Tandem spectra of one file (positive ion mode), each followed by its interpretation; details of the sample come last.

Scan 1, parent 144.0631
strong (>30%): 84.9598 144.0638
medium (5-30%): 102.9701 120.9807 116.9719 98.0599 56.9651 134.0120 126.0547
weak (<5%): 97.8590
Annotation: Reads as inorganic or metal-containing ion. RT = 1.1 min

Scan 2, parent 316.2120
strong (>30%): 216.1231 [C10H18NO4+ loss of C6H12O] 316.2116 [precursor]
medium (5-30%): 176.0917 [C7H14NO4+ loss of C9H16O] 159.0652 [C7H11O4+ loss of C9H19NO] 60.0561 102.0913 [C5H12NO+] 84.0810 [C5H10N+] 284.0742 86.0349 86.0967 [C5H12N+] 99.0438 [C5H7O2+]
weak (<5%): 216.1021 115.0390 [C5H7O3+] 85.0648 [C5H9O+]
Annotation: [M+H]+ of C16H29NO5; best candidate, uncertain: COC(=O)CCC(=O)OCCN1C(C)(C)CC(O)CC1(C)C. RT = 1.1 min.
Possible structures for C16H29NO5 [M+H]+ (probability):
- COC(=O)CCC(=O)OCCN1C(C)(C)CC(O)CC1(C)C, p=0.64
- C=C(CC(=O)OC)OOCCN1C(C)(C)CC(O)CC1(C)C, p=0.06
- COC(=O)CCC(=O)OCCN1C(C)(C)CCC(O)C1(C)C, p=0.03
- other, p=0.27

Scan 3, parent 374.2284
strong (>30%): 86.0965 [C5H12N+] 199.1803 [C11H23N2O+ loss of C6H9NO5]
medium (5-30%): 227.1747 [C12H23N2O2+ loss of C5H9NO4] 261.1439 [C11H21N2O5+ loss of C6H11NO] 148.0605 [C5H10NO4+]
weak (<5%): 257.3205 342.9012 351.2607 286.9799
Annotation: [M+H]+ of C17H31N3O6; a weak lead is Ile-Leu-Glu, CCC(C)C(N)C(=O)NC(CC(C)C)C(=O)NC(CCC(=O)O)C(=O)O or something close to it. RT = 1.3 min.
Possible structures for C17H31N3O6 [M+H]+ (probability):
- Ile-Ile-Glu, CCC(C)C(N)C(=O)NC(C(=O)NC(CCC(=O)O)C(=O)O)C(C)CC, p=0.06
- Leu-Leu-Glu, CC(C)CC(N)C(=O)NC(CC(C)C)C(=O)NC(CCC(=O)O)C(=O)O, p=0.06
- Ile-Leu-Glu, CCC(C)C(N)C(=O)NC(CC(C)C)C(=O)NC(CCC(=O)O)C(=O)O, p=0.05
- other, p=0.83

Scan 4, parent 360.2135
strong (>30%): 86.0965 [C5H12N+] 199.1803 [C11H23N2O+ loss of C5H7NO5]
medium (5-30%): 227.1752 [C12H23N2O2+ loss of C4H7NO4] 247.1275
weak (<5%): 261.1099 351.2093 276.1284 69.0650
Annotation: Likely formula C16H29N3O6 ([M+H]+, ion C16H30N3O6+). RT = 1.3 min.
Possible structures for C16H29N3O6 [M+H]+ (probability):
- Ile-Ile-Asp, CCC(C)C(N)C(=O)NC(C(=O)NC(CC(=O)O)C(=O)O)C(C)CC, p=0.11
- Ile-Leu-Asp, CCC(C)C(N)C(=O)NC(CC(C)C)C(=O)NC(CC(=O)O)C(=O)O, p=0.09
- Leu-Ile-Asp, CCC(C)C(NC(=O)C(N)CC(C)C)C(=O)NC(CC(=O)O)C(=O)O, p=0.08
- Leu-Leu-Asp, CC(C)CC(N)C(=O)NC(CC(C)C)C(=O)NC(CC(=O)O)C(=O)O, p=0.06
- other, p=0.66

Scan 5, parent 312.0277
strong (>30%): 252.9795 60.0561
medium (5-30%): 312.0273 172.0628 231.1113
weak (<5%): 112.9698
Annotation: Ion formula probably C11H13BrN5O+. What was isolated is the M+2 isotope of that ion. RT = 1.4 min

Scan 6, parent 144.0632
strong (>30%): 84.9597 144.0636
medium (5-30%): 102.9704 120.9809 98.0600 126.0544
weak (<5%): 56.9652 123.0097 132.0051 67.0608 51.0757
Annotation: Reads as inorganic or metal-containing ion. RT = 1.5 min

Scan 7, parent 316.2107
strong (>30%): 216.1231 [C10H18NO4+ loss of C6H12O] 316.2118 [precursor] 86.0965 [C5H12N+]
medium (5-30%): 159.0650 [C7H11O4+ loss of C9H19NO] 176.0917 [C7H14NO4+ loss of C9H16O] 199.1806 227.1753 203.1392 115.0392 [C5H7O3+] 84.0809 [C5H10N+] 85.0649 [C5H9O+] 102.0914 [C5H12NO+] 99.0440 [C5H7O2+]
weak (<5%): 70.0653 [C4H8N+]
Annotation: [M+H]+ of C16H29NO5; best candidate, uncertain: COC(=O)CCC(=O)OCCN1C(C)(C)CC(O)CC1(C)C. RT = 1.5 min.
Possible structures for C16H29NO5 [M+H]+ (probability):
- COC(=O)CCC(=O)OCCN1C(C)(C)CC(O)CC1(C)C, p=0.56
- C=C(CC(=O)OC)OOCCN1C(C)(C)CC(O)CC1(C)C, p=0.04
- other, p=0.40

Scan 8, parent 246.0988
strong (>30%): 246.0984 [precursor] 187.0501 [C10H7N2O2+ loss of CH5N3] 217.0720 [C10H9N4O2+ loss of CH3N] 229.0719 [C11H9N4O2+ loss of NH3] 203.0926 [C10H11N4O+ loss of HNCO]
medium (5-30%): 193.0606 85.0285 [C4H5O2+ loss of C7H7N5] 159.0553 [C9H7N2O+ loss of C2H5N3O] 133.0759 [C8H9N2+ loss of C3H3N3O2] 158.0712 [C9H8N3+ loss of C2H4N2O2] 186.0662 [C10H8N3O+ loss of CH4N2O] 176.0819 [C9H10N3O+ loss of C2H2N2O]
weak (<5%): 86.0965 165.0660 [C8H9N2O2+ loss of C3H3N3]
Annotation: [M+H]+ of C11H11N5O2; best candidate, uncertain: N=C1NC(=O)C(=C2CCNC(=O)c3[nH]ccc32)N1. RT = 1.7 min.
Possible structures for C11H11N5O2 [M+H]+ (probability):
- N=C1NC(=O)C(=C2CCNC(=O)c3[nH]ccc32)N1, p=0.59
- NC1=NC(=C2CNC(=O)c3[nH]ccc3C2)C(=O)N1, p=0.06
- other, p=0.35

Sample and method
Source given for the study: environmental samples
MS platform: Q Exactive
Study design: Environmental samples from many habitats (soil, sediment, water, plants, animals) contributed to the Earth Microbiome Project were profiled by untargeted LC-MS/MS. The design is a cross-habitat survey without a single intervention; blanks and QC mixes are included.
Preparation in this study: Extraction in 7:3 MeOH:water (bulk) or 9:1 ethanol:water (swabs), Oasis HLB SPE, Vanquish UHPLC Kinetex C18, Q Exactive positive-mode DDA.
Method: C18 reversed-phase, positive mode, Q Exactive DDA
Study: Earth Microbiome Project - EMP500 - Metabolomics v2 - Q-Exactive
